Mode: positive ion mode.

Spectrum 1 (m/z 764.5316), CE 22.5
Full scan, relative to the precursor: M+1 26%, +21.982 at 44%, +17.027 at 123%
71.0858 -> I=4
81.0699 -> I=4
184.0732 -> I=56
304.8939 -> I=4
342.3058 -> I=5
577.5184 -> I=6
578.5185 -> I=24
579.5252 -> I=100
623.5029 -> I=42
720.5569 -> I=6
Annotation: Ion formula probably C42H80KNO6P+. Another ion of the same compound would help confirm this. Estimated probability 0.66. Elutes at 8.2 min.
Peak formulas, by exact mass: 71.0858 C5H11+

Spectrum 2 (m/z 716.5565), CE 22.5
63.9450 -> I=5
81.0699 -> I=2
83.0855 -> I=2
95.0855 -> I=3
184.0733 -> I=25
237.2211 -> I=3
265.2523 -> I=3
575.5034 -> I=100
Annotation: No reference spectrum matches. Ranked ion formulas (unconfirmed): C40H79NO7P+, score 0.49. The spectrum may be mixed. Elutes at 8.2 min.

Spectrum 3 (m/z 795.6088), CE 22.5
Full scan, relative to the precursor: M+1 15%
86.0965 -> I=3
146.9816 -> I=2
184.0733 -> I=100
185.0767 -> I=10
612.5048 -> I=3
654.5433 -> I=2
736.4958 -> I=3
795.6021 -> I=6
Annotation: Probably PC O-38:5, C46H84NO7P, as [M+H]+. What was isolated is the M+1 isotope of that ion. Estimated probability 0.90. Elutes at 8.5 min.

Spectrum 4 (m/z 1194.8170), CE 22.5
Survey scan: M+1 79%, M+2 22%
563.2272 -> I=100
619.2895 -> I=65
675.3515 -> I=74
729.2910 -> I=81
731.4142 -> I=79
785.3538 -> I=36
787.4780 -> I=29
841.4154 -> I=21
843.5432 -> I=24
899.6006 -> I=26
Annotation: Ion formula probably C73H112NO12+. Estimated probability 0.35. Elutes at 8.3 min.
Peak formulas, by exact mass: 675.3515 C40H51O9+; 729.2910 C41H45O12+; 731.4142 C44H59O9+; 785.3538 C45H53O12+; 787.4780 C48H67O9+; 841.4154 C49H61O12+; 899.6006 C56H83O9+

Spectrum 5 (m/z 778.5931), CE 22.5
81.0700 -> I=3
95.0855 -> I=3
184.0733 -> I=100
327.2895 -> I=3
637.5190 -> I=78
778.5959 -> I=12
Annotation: Tentatively the lipid PS O-36:0 (C42H84NO9P, [M+H]+). Estimated probability 0.54. The spectrum may be mixed. Elutes at 8.3 min.
Peak formulas, by exact mass: 184.0733 C5H15NO4P+; 637.5190 C35H74O7P+; 778.5959 C42H85NO9P+ precursor

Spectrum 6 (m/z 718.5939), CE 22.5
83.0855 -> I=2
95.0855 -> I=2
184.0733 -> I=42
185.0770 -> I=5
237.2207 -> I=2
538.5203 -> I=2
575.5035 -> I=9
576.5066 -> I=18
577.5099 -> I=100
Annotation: [M+H]+ of SM 35:1;O2, C40H81N2O6P. What was isolated is the M+1 isotope of that ion. Estimated probability 0.93. The spectrum may be mixed. Elutes at 8.1 min.

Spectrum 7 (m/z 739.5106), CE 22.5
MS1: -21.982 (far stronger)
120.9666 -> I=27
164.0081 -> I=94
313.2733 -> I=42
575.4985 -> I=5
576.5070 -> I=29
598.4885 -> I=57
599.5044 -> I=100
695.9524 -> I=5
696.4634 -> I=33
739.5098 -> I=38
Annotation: Probably PE 34:2, C39H74NO8P, as [M+Na]+. What was isolated is the M+1 isotope of that ion. Estimated probability 0.84. Elutes at 8.2 min.

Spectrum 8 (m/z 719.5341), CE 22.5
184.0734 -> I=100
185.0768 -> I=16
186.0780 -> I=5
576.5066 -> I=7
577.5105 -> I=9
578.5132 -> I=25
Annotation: Ion formula probably C38H76N2O8P+. Estimated probability 0.61. The spectrum may be mixed. Elutes at 8.1 min.
Peak formulas, by exact mass: 184.0734 C5H15NO4P+; 578.5132 C36H68NO4+

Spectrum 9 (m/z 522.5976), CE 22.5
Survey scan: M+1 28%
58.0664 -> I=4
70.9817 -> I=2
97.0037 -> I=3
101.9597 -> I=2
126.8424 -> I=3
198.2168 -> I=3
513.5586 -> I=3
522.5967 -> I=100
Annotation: Ion formula probably C36H76N+. Elutes at 8.4 min.

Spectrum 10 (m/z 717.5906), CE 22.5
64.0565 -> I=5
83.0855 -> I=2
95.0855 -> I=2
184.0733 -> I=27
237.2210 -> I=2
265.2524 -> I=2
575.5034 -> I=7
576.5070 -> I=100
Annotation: Ion formula C40H82N2O6P+; adduct and structure open. The spectrum may be mixed. Elutes at 8.1 min.

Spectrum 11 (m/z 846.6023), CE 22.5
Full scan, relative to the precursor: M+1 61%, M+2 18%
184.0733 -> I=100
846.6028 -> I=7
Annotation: Ion formula probably C49H85NO8P+. Estimated probability 0.68. Elutes at 8.1 min.
Peak formulas, by exact mass: 184.0733 C5H15NO4P+; 846.6028 C49H85NO8P+ precursor

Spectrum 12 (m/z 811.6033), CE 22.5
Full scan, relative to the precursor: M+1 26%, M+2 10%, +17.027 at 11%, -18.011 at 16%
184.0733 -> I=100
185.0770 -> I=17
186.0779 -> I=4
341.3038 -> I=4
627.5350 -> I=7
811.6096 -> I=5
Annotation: [M+H]+ of PC 38:4, C46H84NO8P. What was isolated is the M+1 isotope of that ion. Estimated probability 0.91. Elutes at 8.1 min.

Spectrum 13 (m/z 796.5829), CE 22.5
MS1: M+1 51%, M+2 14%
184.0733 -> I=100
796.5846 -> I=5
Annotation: Ion formula probably C45H83NO8P+. Elutes at 8.1 min.
Peak formulas, by exact mass: 184.0733 C5H15NO4P+; 796.5846 C45H83NO8P+ precursor

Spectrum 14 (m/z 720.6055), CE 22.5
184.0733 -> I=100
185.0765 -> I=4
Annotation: Probably SM 35:0;O2, C40H83N2O6P, as [M+H]+. What was isolated is the M+1 isotope of that ion. Estimated probability 0.83. The spectrum may be mixed. Elutes at 8.3 min.

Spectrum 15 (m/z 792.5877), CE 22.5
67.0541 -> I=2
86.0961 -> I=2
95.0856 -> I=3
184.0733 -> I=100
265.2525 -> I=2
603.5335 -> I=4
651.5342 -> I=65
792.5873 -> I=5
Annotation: C46H83NO7P+; most likely C46H82NO7P as [M+H]+. No structure assigned. Estimated probability 0.86. The spectrum may be mixed. Elutes at 8.3 min.
Peak formulas, by exact mass: 184.0733 C5H15NO4P+; 603.5335 C39H71O4+; 792.5873 C46H83NO7P+ precursor

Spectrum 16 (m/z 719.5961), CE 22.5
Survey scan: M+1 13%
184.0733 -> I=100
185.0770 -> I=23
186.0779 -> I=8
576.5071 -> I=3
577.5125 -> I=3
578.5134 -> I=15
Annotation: Probably SM 35:1;O2, C40H81N2O6P, as [M+H]+. What was isolated is the M+2 isotope of that ion. Estimated probability 0.78. Elutes at 8.1 min.

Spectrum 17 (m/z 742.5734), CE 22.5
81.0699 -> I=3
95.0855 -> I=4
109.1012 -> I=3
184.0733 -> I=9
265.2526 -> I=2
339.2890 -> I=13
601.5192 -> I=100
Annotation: Ion formula probably C42H81NO7P+. Estimated probability 0.88. The spectrum may be mixed. Elutes at 8.5 min.
Peak formulas, by exact mass: 95.0855 C7H11+; 184.0733 C5H15NO4P+; 339.2890 C21H39O3+; 601.5192 C39H69O4+

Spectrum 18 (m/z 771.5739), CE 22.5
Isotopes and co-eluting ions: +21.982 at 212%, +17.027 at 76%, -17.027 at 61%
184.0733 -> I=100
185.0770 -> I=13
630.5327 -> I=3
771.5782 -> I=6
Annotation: Ion formula C43H81NO8P+; adduct and structure open. What was isolated is the M+1 isotope of that ion. Estimated probability 0.91. Elutes at 8.2 min.

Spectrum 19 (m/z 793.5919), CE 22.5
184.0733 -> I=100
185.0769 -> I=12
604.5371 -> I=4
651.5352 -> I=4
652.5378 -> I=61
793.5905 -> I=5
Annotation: Probably PC O-38:6, C46H82NO7P, as [M+H]+. What was isolated is the M+1 isotope of that ion. Estimated probability 0.83. The spectrum may be mixed. Elutes at 8.3 min.

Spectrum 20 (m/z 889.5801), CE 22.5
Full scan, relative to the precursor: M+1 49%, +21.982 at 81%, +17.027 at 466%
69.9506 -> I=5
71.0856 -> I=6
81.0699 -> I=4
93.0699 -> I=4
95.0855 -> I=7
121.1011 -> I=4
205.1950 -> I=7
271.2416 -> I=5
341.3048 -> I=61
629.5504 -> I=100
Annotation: Tentatively the lipid PI 38:3 (C47H85O13P, [M+H]+). Estimated probability 0.52. Elutes at 8.5 min.
Peak formulas, by exact mass: 71.0856 C5H11+; 81.0699 C6H9+; 93.0699 C7H9+; 95.0855 C7H11+; 121.1011 C9H13+; 205.1950 C15H25+; 271.2416 C20H31+; 341.3048 C21H41O3+; 629.5504 C41H73O4+

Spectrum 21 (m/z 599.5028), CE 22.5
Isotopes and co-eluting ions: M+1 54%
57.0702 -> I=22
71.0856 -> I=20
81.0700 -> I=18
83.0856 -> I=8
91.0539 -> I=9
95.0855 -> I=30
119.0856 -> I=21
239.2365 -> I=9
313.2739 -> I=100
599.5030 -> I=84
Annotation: Ion formula probably C37H68NaO4+. Another ion of the same compound would help confirm this. Estimated probability 0.81. Elutes at 8.1 min.
Peak formulas, by exact mass: 57.0702 C4H9+; 71.0856 C5H11+; 81.0700 C6H9+; 83.0856 C6H11+; 91.0539 C7H7+; 95.0855 C7H11+; 119.0856 C9H11+; 239.2365 C16H31O+; 313.2739 C19H37O3+; 599.5030 C37H68NaO4+ precursor

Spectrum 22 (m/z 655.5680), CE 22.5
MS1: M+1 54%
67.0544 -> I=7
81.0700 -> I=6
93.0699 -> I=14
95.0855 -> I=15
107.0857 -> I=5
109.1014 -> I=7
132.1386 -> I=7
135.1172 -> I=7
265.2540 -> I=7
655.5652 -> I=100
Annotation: Ion formula probably C43H75O4+. Elutes at 8.4 min.
Peak formulas, by exact mass: 67.0544 C5H7+; 81.0700 C6H9+; 93.0699 C7H9+; 95.0855 C7H11+; 107.0857 C8H11+; 109.1014 C8H13+; 135.1172 C10H15+; 265.2540 C18H33O+; 655.5652 C43H75O4+ precursor

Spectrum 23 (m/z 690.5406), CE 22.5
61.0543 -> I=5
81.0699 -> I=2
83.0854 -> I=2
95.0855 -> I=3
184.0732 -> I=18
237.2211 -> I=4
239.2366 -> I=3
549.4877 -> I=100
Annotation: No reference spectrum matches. Ranked ion formulas (unconfirmed): C38H77NO7P+, score 0.41. The spectrum may be mixed. Elutes at 8.1 min.

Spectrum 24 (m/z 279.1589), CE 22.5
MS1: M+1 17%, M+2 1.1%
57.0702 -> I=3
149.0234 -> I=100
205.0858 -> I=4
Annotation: C16H23O4+; most likely C16H22O4 as [M+H]+. No structure assigned. Estimated probability 0.72. Elutes at 8.4 min.
Peak formulas, by exact mass: 149.0234 C8H5O3+
Possible structures for C16H22O4 [M+H]+ (probability): Dibutyl phthalate, CCCCOC(=O)c1ccccc1C(=O)OCCCC (0.44); Diisobutyl phthalate, CC(C)COC(=O)c1ccccc1C(=O)OCC(C)C (0.08); Butyl isobutyl phthalate, CCCCOC(=O)c1ccccc1C(=O)OCC(C)C (0.06); Octyl hydrogen phthalate, CCCCCCCCOC(=O)c1ccccc1C(=O)O (0.05); other (0.37)

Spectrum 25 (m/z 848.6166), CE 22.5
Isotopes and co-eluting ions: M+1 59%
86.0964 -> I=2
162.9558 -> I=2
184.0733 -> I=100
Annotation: Ion formula probably C49H87NO8P+. Estimated probability 0.82. Elutes at 8.4 min.
Peak formulas, by exact mass: 184.0733 C5H15NO4P+

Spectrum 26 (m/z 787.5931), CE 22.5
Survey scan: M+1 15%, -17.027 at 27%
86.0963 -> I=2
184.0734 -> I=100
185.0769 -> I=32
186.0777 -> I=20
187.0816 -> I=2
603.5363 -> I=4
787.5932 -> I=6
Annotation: Ion formula probably C43H84N2O8P+. Another ion of the same compound would help confirm this. Estimated probability 0.83. Elutes at 8.2 min.
Peak formulas, by exact mass: 184.0734 C5H15NO4P+; 787.5932 C43H84N2O8P+ precursor

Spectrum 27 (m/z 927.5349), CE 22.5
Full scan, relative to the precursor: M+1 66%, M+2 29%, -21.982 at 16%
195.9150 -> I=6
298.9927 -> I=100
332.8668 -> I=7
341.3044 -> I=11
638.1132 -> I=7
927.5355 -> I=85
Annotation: Probably PI 38:3, C47H85O13P, as [M+K]+. Another ion of the same compound would help confirm this. Estimated probability 0.89. Elutes at 8.5 min.
Peak formulas, by exact mass: 298.9927 C6H13KO9P+; 341.3044 C21H41O3+; 927.5355 C47H85KO13P+ precursor

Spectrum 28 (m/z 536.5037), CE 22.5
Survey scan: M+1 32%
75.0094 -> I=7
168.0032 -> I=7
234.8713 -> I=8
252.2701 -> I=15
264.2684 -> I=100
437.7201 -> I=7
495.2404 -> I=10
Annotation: C34H66NO3+; most likely C34H65NO3 as [M+H]+. No structure assigned. Estimated probability 0.81. Elutes at 8.4 min.
Peak formulas, by exact mass: 264.2684 C18H34N+

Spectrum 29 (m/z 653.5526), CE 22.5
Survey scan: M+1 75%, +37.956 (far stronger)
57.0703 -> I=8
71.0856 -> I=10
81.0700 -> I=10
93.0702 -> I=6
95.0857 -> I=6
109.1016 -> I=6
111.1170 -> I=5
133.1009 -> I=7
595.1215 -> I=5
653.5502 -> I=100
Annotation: C43H73O4+; most likely C43H74O5 as [M+H-H2O]+. No structure assigned. This scan alone may not settle the call. Estimated probability 0.82. Elutes at 8.2 min.
Peak formulas, by exact mass: 57.0703 C4H9+; 71.0856 C5H11+; 81.0700 C6H9+; 93.0702 C7H9+; 95.0857 C7H11+; 109.1016 C8H13+; 111.1170 C8H15+; 133.1009 C10H13+; 653.5502 C43H73O4+ precursor

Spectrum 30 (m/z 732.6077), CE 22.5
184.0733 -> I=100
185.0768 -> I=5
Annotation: Ion formula C41H84N2O6P+; adduct and structure open. What was isolated is the M+1 isotope of that ion. Estimated probability 0.98. The spectrum may be mixed. Elutes at 8.4 min.

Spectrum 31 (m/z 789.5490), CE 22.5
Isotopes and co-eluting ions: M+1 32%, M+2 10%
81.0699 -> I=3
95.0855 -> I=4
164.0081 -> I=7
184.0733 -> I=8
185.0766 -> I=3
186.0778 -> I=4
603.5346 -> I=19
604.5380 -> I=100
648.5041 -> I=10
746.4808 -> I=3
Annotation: Ion formula C42H79NO10P+; adduct and structure open. What was isolated is the M+1 isotope of that ion. Elutes at 8.2 min.

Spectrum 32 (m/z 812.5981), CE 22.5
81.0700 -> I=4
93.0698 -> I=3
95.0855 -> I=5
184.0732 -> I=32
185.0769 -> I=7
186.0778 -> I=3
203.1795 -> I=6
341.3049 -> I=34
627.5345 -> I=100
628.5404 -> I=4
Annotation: Tentatively the lipid PC 38:4 (C46H84NO8P, [M+H]+). What was isolated is the M+2 isotope of that ion. Estimated probability 0.59. The spectrum may be mixed. Elutes at 8.2 min.

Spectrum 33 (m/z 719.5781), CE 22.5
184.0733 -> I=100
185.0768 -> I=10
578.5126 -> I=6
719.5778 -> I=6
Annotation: Probably PC O-32:1, C40H80NO7P, as [M+H]+. What was isolated is the M+1 isotope of that ion. Estimated probability 0.89. The spectrum may be mixed. Elutes at 8.3 min.

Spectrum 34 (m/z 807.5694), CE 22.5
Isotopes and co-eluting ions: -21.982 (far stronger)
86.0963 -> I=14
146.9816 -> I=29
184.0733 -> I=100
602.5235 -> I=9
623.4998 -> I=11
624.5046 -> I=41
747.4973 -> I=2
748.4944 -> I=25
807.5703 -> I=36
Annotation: Ion formula probably C44H82NNaO8P+. Likely class: Glycerophospholipids. What was isolated is the M+1 isotope of that ion. Estimated probability 0.88. Elutes at 8.2 min.

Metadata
Species: Homo sapiens
MS platform: Thermo Q Exactive Orbitrap
Time: 24 h
Treatment: untreated control
Method: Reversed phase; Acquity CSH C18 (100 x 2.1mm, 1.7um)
Material: HepG2 cells
Strain: HepG2
Run details: variable: Control
Study: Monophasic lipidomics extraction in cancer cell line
